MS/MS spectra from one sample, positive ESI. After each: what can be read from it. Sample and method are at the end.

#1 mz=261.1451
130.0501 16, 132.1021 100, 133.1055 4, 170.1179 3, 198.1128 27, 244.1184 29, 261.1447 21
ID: Tentatively gamma-Glutamylleucine, CC(C)CC(NC(=O)CCC(N)C(=O)O)C(=O)O or a related isomer (C11H20N2O5, [M+H]+). Class: Carboxylic acids and derivatives. RT = 57 s.
Candidates for C11H20N2O5 [M+H]+, with the chance of each: gamma-Glutamylleucine, CC(C)CC(NC(=O)CCC(N)C(=O)O)C(=O)O (0.67); gamma-Glu-Ile, CCC(C)C(NC(=O)CCC(N)C(=O)O)C(=O)O (0.09); none of these (0.24)
Peak formulas, by exact mass: 261.1447 C11H21N2O5+ (precursor); 244.1184 C11H18NO5+ (NH3 lost); 198.1128 C10H16NO3+ (CH5NO2 lost); 132.1021 C6H14NO2+; 130.0501 C5H8NO3+

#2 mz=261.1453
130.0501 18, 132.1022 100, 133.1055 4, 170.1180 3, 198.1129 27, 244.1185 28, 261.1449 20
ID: Tentatively gamma-Glutamylleucine, CC(C)CC(NC(=O)CCC(N)C(=O)O)C(=O)O or a related isomer (C11H20N2O5, [M+H]+). Class: Carboxylic acids and derivatives. RT = 63 s.
Candidates for C11H20N2O5 [M+H]+, with the chance of each: gamma-Glutamylleucine, CC(C)CC(NC(=O)CCC(N)C(=O)O)C(=O)O (0.67); gamma-Glu-Ile, CCC(C)C(NC(=O)CCC(N)C(=O)O)C(=O)O (0.09); none of these (0.24)
Peak formulas, by exact mass: 261.1449 C11H21N2O5+ (precursor); 244.1185 C11H18NO5+ (NH3 lost); 198.1129 C10H16NO3+ (CH5NO2 lost); 132.1022 C6H14NO2+; 130.0501 C5H8NO3+

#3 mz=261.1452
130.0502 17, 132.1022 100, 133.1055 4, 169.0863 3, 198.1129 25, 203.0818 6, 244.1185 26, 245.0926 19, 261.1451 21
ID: Tentatively gamma-Glutamylleucine, CC(C)CC(NC(=O)CCC(N)C(=O)O)C(=O)O or a related isomer (C11H20N2O5, [M+H]+). Class: Carboxylic acids and derivatives. RT = 73 s.
Candidates for C11H20N2O5 [M+H]+, with the chance of each: gamma-Glutamylleucine, CC(C)CC(NC(=O)CCC(N)C(=O)O)C(=O)O (0.66); gamma-Glu-Ile, CCC(C)C(NC(=O)CCC(N)C(=O)O)C(=O)O (0.09); none of these (0.25)
Peak formulas, by exact mass: 261.1451 C11H21N2O5+ (precursor); 244.1185 C11H18NO5+ (NH3 lost); 198.1129 C10H16NO3+ (CH5NO2 lost); 132.1022 C6H14NO2+; 130.0502 C5H8NO3+

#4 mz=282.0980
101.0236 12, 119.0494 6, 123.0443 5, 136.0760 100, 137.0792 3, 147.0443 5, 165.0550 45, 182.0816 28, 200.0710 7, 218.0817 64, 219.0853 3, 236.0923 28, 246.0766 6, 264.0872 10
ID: Likely O=C(O)CCC(=O)NC(Cc1ccc(O)cc1)C(=O)O (C13H15NO6, [M+H]+). Class: Carboxylic acids and derivatives. RT = 90 s.
Candidates for C13H15NO6 [M+H]+, with the chance of each: O=C(O)CCC(=O)NC(Cc1ccc(O)cc1)C(=O)O (0.74); none of these (0.26)
Peak formulas, by exact mass: 264.0872 C13H14NO5+ (H2O lost); 246.0766 C13H12NO4+ (2 H2O lost); 236.0923 C12H14NO4+ (CH2O2 lost); 218.0817 C12H12NO3+ (CH2O2 + H2O lost); 200.0710 C12H10NO2+ (CH6O4 lost); 182.0816 C9H12NO3+; 165.0550 C9H9O3+; 147.0443 C9H7O2+; 136.0760 C8H10NO+ tyrosine immonium; 123.0443 C7H7O2+; 119.0494 C8H7O+; 101.0236 C4H5O3+

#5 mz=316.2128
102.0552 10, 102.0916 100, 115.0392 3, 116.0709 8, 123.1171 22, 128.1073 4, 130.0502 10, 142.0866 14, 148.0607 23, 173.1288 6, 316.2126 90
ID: Tentative composition C16H30NO5+. RT = 106 s.
Candidates for C16H29NO5 [M+H]+, with the chance of each: CC1(C)CC(OC(=O)CCCC(=O)O)CC(C)(C)N1CCO (in silico) (0.12); none of these (0.88)
Peak formulas, by exact mass: 316.2126 C16H30NO5+ (precursor); 148.0607 C5H10NO4+; 142.0866 C7H12NO2+; 130.0502 C5H8NO3+; 128.1073 C7H14NO+; 123.1171 C9H15+; 116.0709 C5H10NO2+; 102.0916 C5H12NO+; 102.0552 C4H8NO2+

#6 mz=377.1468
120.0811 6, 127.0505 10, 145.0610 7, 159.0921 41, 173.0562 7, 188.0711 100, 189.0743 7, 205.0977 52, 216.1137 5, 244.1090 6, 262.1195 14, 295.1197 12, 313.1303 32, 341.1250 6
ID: Likely NC(CC(=O)O)C(=O)NCC(=O)NC(Cc1c[nH]c2ccccc12)C(=O)O or a close isomer (C17H20N4O6, [M+H]+). RT = 118 s.
Candidates for C17H20N4O6 [M+H]+, with the chance of each: NC(CC(=O)O)C(=O)NCC(=O)NC(Cc1c[nH]c2ccccc12)C(=O)O (0.74); none of these (0.26)
Peak formulas, by exact mass: 341.1250 C17H17N4O4+ (2 H2O lost); 313.1303 C16H17N4O3+ (CH2O2 + H2O lost); 295.1197 C16H15N4O2+ (CH6O4 lost); 262.1195 C13H16N3O3+; 244.1090 C13H14N3O2+; 216.1137 C12H14N3O+; 205.0977 C11H13N2O2+; 188.0711 C11H10NO2+; 173.0562 C6H9N2O4+; 159.0921 C10H11N2+; 145.0610 C5H9N2O3+; 127.0505 C5H7N2O2+; 120.0811 C8H10N+

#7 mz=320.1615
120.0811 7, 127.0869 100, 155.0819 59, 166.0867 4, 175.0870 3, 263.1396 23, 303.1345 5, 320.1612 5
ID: Likely Gly-Pro-Phe, NCC(=O)N1CCCC1C(=O)NC(Cc1ccccc1)C(=O)O or a close isomer (C16H21N3O4, [M+H]+). Class: Polypeptides. RT = 124 s.
Candidates for C16H21N3O4 [M+H]+, with the chance of each: Gly-Pro-Phe, NCC(=O)N1CCCC1C(=O)NC(Cc1ccccc1)C(=O)O (0.74); none of these (0.26)
Peak formulas, by exact mass: 320.1612 C16H22N3O4+ (precursor); 303.1345 C16H19N2O4+ (NH3 lost); 263.1396 C14H19N2O3+ (C2H3NO lost); 166.0867 C9H12NO2+; 155.0819 C7H11N2O2+; 127.0869 C6H11N2O+; 120.0811 C8H10N+

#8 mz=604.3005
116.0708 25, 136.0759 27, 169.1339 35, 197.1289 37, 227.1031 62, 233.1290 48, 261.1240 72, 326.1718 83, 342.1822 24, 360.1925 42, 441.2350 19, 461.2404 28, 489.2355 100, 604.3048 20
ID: Likely beta-casochemotide-1, CC(C)C(NC(=O)C1CCCN1C(=O)C(N)Cc1ccc(O)cc1)C(=O)NC(CCC(=O)O)C(=O)N1CCCC1C(=O)O or a close isomer (C29H41N5O9, [M+H]+). Class: Polypeptides. RT = 133 s.
Candidates for C29H41N5O9 [M+H]+, with the chance of each: beta-casochemotide-1, CC(C)C(NC(=O)C1CCCN1C(=O)C(N)Cc1ccc(O)cc1)C(=O)NC(CCC(=O)O)C(=O)N1CCCC1C(=O)O (0.73); none of these (0.27)
Peak formulas, by exact mass: 604.3048 C29H42N5O9+ (precursor); 489.2355 C24H33N4O7+; 461.2404 C23H33N4O6+; 441.2350 C20H33N4O7+; 360.1925 C19H26N3O4+; 342.1822 C19H24N3O3+; 326.1718 C15H24N3O5+; 261.1240 C14H17N2O3+; 233.1290 C13H17N2O2+; 227.1031 C10H15N2O4+; 197.1289 C10H17N2O2+; 169.1339 C9H17N2O+; 136.0759 C8H10NO+; 116.0708 C5H10NO2+

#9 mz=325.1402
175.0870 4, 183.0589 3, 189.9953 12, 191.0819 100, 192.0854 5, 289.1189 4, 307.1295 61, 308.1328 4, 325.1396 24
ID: Tentatively Quinoxalinedione + 2Methyl +, Cc1cc2[nH]c(=O)c(=O)n(CC(O)C(O)C(O)CO)c2cc1C (C15H20N2O6, [M+H]+). Class: Diazanaphthalenes. RT = 134 s.
Candidates for C15H20N2O6 [M+H]+, with the chance of each: Quinoxalinedione + 2Methyl +, Cc1cc2[nH]c(=O)c(=O)n(CC(O)C(O)C(O)CO)c2cc1C (0.57); CC1NC(=O)c2ccccc2N(CC(O)C(O)C(O)CO)C1=O (0.04); Cc1cc2[nH]c(=O)c(=O)[nH]c2c(CC(O)C(O)C(O)CO)c1C (0.04); none of these (0.35)
Peak formulas, by exact mass: 325.1396 C15H21N2O6+ (precursor); 307.1295 C15H19N2O5+ (H2O lost); 289.1189 C15H17N2O4+ (2 H2O lost); 191.0819 C10H11N2O2+

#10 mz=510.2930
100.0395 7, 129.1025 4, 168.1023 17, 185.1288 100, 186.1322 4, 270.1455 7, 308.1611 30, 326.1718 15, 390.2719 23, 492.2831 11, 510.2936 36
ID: Neutral losses: H2O to 492.2831. Fragments with one fitting formula: 100.0395 C4H6NO2+. Tentative formulas, best first: C27H41N3NaO5+ 0.11. RT = 139 s

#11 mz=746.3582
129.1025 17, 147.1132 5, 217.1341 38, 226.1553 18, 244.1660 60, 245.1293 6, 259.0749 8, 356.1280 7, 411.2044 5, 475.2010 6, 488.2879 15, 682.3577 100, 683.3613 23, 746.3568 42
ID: Likely formula C35H51N7O9S ([M+H]+, ion C35H52N7O9S+). RT = 140 s

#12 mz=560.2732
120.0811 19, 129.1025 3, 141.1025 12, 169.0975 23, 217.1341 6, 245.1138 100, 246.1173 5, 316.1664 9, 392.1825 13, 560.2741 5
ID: Likely CC(N)C(=O)N1CCCC1C(=O)NC(Cc1ccccc1)C(=O)N1CCCC1C(=O)NC(CCC(=O)O)C(=O)O or a close isomer (C27H37N5O8, [M+H]+). Class: Polypeptides. RT = 142 s.
Candidates for C27H37N5O8 [M+H]+, with the chance of each: CC(N)C(=O)N1CCCC1C(=O)NC(Cc1ccccc1)C(=O)N1CCCC1C(=O)NC(CCC(=O)O)C(=O)O (0.77); none of these (0.23)
Peak formulas, by exact mass: 560.2741 C27H38N5O8+ (precursor); 392.1825 C19H26N3O6+; 316.1664 C17H22N3O3+; 245.1138 C10H17N2O5+; 217.1341 C13H17N2O+; 169.0975 C8H13N2O2+; 141.1025 C7H13N2O+; 120.0811 C8H10N+

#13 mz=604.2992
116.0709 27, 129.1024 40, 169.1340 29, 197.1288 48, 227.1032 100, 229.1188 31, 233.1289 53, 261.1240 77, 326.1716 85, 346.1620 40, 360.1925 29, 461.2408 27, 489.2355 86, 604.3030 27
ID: Tentatively beta-casochemotide-1, CC(C)C(NC(=O)C1CCCN1C(=O)C(N)Cc1ccc(O)cc1)C(=O)NC(CCC(=O)O)C(=O)N1CCCC1C(=O)O or a related isomer (C29H41N5O9, [M+H]+). RT = 144 s.
Candidates for C29H41N5O9 [M+H]+, with the chance of each: beta-casochemotide-1, CC(C)C(NC(=O)C1CCCN1C(=O)C(N)Cc1ccc(O)cc1)C(=O)NC(CCC(=O)O)C(=O)N1CCCC1C(=O)O (0.34); none of these (0.66)
Peak formulas, by exact mass: 604.3030 C29H42N5O9+ (precursor); 489.2355 C24H33N4O7+; 360.1925 C19H26N3O4+; 346.1620 C14H24N3O7+; 326.1716 C15H24N3O5+; 261.1240 C14H17N2O3+; 233.1289 C13H17N2O2+; 229.1188 C10H17N2O4+; 227.1032 C10H15N2O4+; 197.1288 C10H17N2O2+; 169.1340 C9H17N2O+; 129.1024 C6H13N2O+; 116.0709 C5H10NO2+

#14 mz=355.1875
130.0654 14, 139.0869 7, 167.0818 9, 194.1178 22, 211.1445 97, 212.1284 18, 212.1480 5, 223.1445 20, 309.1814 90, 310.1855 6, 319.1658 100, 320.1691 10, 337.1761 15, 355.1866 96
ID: Tentatively CC(C)CC1C(=O)N2CCCC2C2(O)OC(C(=O)O)(C(C)C)C(=O)N12 or a related isomer (C17H26N2O6, [M+H]+). RT = 148 s.
Candidates for C17H26N2O6 [M+H]+, with the chance of each: CC(C)CC1C(=O)N2CCCC2C2(O)OC(C(=O)O)(C(C)C)C(=O)N12 (0.27); none of these (0.73)
Peak formulas, by exact mass: 355.1866 C17H27N2O6+ (precursor); 337.1761 C17H25N2O5+ (H2O lost); 319.1658 C17H23N2O4+ (2 H2O lost); 309.1814 C16H25N2O4+ (CH2O2 lost); 223.1445 C12H19N2O2+; 212.1284 C11H18NO3+; 211.1445 C11H19N2O2+; 194.1178 C11H16NO2+; 167.0818 C8H11N2O2+; 139.0869 C7H11N2O+; 130.0654 C9H8N+

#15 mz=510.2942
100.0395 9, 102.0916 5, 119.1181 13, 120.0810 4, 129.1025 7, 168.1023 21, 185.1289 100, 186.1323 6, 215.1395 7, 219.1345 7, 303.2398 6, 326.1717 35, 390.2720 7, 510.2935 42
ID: Fragments with one fitting formula: 129.1025 C6H13N2O+, 119.1181 C5H15N2O+, 100.0395 C4H6NO2+. Tentative formulas, best first: C27H41N3NaO5+ 0.09. RT = 154 s

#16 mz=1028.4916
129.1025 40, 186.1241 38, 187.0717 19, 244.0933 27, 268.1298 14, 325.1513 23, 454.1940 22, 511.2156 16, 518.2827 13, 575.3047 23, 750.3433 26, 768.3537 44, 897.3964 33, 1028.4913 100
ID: Fragments with one fitting formula: 129.1025 C6H13N2O+. RT = 158 s

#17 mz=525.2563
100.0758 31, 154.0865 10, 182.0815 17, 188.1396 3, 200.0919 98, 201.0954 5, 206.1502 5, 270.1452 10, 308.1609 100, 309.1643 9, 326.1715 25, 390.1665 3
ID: Fragments with one fitting formula: 154.0865 C8H12NO2+, 100.0758 C5H10NO+. Tentative formulas, best first: C24H37N4O9+ 0.09. RT = 178 s

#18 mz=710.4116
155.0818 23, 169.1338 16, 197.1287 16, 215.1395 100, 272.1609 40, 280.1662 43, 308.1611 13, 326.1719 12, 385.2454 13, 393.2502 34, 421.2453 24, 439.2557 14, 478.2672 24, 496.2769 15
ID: Tentatively CC(C)CC(NC(=O)C(NC(=O)C1CCCN1C(=O)C(N)CCC(=O)O)C(C)C)C(=O)NCC(=O)N1CCCC1C(=O)NC(C(=O)O)C(C)C or a related isomer (C33H55N7O10, [M+H]+). Class: Polypeptides. RT = 182 s.
Candidates for C33H55N7O10 [M+H]+, with the chance of each: CC(C)CC(NC(=O)C(NC(=O)C1CCCN1C(=O)C(N)CCC(=O)O)C(C)C)C(=O)NCC(=O)N1CCCC1C(=O)NC(C(=O)O)C(C)C (0.65); none of these (0.35)
Peak formulas, by exact mass: 496.2769 C23H38N5O7+; 385.2454 C18H33N4O5+; 280.1662 C14H22N3O3+; 215.1395 C10H19N2O3+; 197.1287 C10H17N2O2+; 169.1338 C9H17N2O+; 155.0818 C7H11N2O2+

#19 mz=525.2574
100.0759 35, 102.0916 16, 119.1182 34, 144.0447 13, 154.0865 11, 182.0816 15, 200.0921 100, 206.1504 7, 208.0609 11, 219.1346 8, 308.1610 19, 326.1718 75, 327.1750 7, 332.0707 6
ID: Fragments with one fitting formula: 154.0865 C8H12NO2+, 119.1182 C5H15N2O+, 102.0916 C5H12NO+, 100.0759 C5H10NO+. Tentative formulas, best first: C27H38N2NaO7+ 0.10. RT = 195 s

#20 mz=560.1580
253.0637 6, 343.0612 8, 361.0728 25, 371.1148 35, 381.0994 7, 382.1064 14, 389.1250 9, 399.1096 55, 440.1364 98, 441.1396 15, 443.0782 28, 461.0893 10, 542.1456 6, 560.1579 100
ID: No confident match or formula. RT = 195 s

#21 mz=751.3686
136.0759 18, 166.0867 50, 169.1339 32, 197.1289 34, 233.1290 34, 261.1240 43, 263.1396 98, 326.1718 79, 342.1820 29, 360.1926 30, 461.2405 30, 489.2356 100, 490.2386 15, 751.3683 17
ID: Likely CC(C)C(NC(=O)C1CCCN1C(=O)C(N)Cc1ccc(O)cc1)C(=O)NC(CCC(=O)O)C(=O)N1CCCC1C(=O)NC(Cc1ccccc1)C(=O)O or a close isomer (C38H50N6O10, [M+H]+). Class: Carboxylic acids and derivatives. RT = 196 s.
Candidates for C38H50N6O10 [M+H]+, with the chance of each: CC(C)C(NC(=O)C1CCCN1C(=O)C(N)Cc1ccc(O)cc1)C(=O)NC(CCC(=O)O)C(=O)N1CCCC1C(=O)NC(Cc1ccccc1)C(=O)O (0.79); none of these (0.21)
Peak formulas, by exact mass: 751.3683 C38H51N6O10+ (precursor); 489.2356 C24H33N4O7+; 360.1926 C19H26N3O4+; 342.1820 C19H24N3O3+; 326.1718 C15H24N3O5+; 263.1396 C14H19N2O3+; 261.1240 C14H17N2O3+; 233.1290 C13H17N2O2+; 197.1289 C10H17N2O2+; 169.1339 C9H17N2O+; 166.0867 C9H12NO2+; 136.0759 C8H10NO+

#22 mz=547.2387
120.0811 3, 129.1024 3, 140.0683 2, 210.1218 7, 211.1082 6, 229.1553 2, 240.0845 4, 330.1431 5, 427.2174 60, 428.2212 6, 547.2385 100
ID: Tentative formulas, best first: C26H35N4O9+ 0.12. RT = 196 s

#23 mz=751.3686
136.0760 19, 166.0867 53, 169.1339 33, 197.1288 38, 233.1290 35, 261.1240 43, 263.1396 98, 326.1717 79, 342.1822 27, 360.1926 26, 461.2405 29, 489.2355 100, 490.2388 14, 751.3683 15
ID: Likely CC(C)C(NC(=O)C1CCCN1C(=O)C(N)Cc1ccc(O)cc1)C(=O)NC(CCC(=O)O)C(=O)N1CCCC1C(=O)NC(Cc1ccccc1)C(=O)O or a close isomer (C38H50N6O10, [M+H]+). Class: Carboxylic acids and derivatives. RT = 201 s.
Candidates for C38H50N6O10 [M+H]+, with the chance of each: CC(C)C(NC(=O)C1CCCN1C(=O)C(N)Cc1ccc(O)cc1)C(=O)NC(CCC(=O)O)C(=O)N1CCCC1C(=O)NC(Cc1ccccc1)C(=O)O (0.79); none of these (0.21)
Peak formulas, by exact mass: 751.3683 C38H51N6O10+ (precursor); 489.2355 C24H33N4O7+; 360.1926 C19H26N3O4+; 342.1822 C19H24N3O3+; 326.1717 C15H24N3O5+; 263.1396 C14H19N2O3+; 261.1240 C14H17N2O3+; 233.1290 C13H17N2O2+; 197.1288 C10H17N2O2+; 169.1339 C9H17N2O+; 166.0867 C9H12NO2+; 136.0760 C8H10NO+

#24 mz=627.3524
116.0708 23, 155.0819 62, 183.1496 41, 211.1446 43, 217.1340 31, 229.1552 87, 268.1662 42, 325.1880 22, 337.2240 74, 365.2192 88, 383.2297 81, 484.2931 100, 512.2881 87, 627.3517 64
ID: Likely formula C32H46N6O7 ([M+H]+, ion C32H47N6O7+). Class: Polypeptides. RT = 202 s.
Candidates for C32H46N6O7 [M+H]+, with the chance of each: CCC(C)C(NC(=O)C1CCCN1C(=O)CNC(=O)C1CCCN1C(=O)C(N)Cc1ccccc1)C(=O)N1CCCC1C(=O)O (in silico) (0.07); CC(C)CC(NC(=O)C1CCCN1C(=O)CNC(=O)C1CCCN1C(=O)C(N)Cc1ccccc1)C(=O)N1CCCC1C(=O)O (in silico) (0.05); none of these (0.88)
Peak formulas, by exact mass: 627.3517 C32H47N6O7+ (precursor); 512.2881 C27H38N5O5+; 484.2931 C26H38N5O4+; 383.2297 C18H31N4O5+; 365.2192 C18H29N4O4+; 325.1880 C15H25N4O4+; 268.1662 C13H22N3O3+; 229.1552 C11H21N2O3+; 217.1340 C13H17N2O+; 211.1446 C11H19N2O2+; 183.1496 C10H19N2O+; 155.0819 C7H11N2O2+; 116.0708 C5H10NO2+

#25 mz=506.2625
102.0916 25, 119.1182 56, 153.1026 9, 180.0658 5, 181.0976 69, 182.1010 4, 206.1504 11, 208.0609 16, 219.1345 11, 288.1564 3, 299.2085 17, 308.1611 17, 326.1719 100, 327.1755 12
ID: Fragments with one fitting formula: 153.1026 C8H13N2O+, 119.1182 C5H15N2O+, 102.0916 C5H12NO+. RT = 208 s

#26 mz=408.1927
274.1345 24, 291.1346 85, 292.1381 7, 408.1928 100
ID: Likely formula C23H25N3O4 ([M+H]+, ion C23H26N3O4+). RT = 211 s.
Peak formulas, by exact mass: 408.1928 C23H26N3O4+ (precursor); 291.1346 C15H19N2O4+; 274.1345 C18H16N3+

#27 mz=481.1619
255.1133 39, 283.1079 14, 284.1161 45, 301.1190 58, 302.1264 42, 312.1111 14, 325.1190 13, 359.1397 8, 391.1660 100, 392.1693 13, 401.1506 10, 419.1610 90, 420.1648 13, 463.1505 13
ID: Neutral losses: H2O to 463.1505. RT = 225 s

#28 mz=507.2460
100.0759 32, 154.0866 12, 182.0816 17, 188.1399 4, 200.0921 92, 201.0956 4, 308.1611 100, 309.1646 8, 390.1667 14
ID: Fragments with one fitting formula: 154.0866 C8H12NO2+, 100.0759 C5H10NO+. RT = 256 s

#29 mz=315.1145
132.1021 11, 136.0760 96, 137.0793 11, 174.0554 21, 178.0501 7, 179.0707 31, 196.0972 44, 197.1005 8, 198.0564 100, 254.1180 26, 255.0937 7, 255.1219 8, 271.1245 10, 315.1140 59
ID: Likely formula C17H15FN2O3 ([M+H]+, ion C17H16FN2O3+). RT = 258 s.
Peak formulas, by exact mass: 315.1140 C17H16FN2O3+ (precursor); 271.1245 C16H16FN2O+ (CO2 lost); 255.0937 C15H12FN2O+ (C2H4O2 lost); 254.1180 C16H16NO2+ (CFNO lost); 198.0564 C9H9FNO3+; 179.0707 C10H11O3+; 178.0501 C9H8NO3+

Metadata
Species: Streptomyces sp.
MS platform: Q Exactive
Study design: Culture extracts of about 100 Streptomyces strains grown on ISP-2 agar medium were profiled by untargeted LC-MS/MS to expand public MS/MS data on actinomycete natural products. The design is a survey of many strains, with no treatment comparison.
Sample metadata: material: culture extract; method: C18 reversed phase, positive mode DDA, Q Exactive; time: 14 days; extract: methanol; medium: ISP-2 agar
Project: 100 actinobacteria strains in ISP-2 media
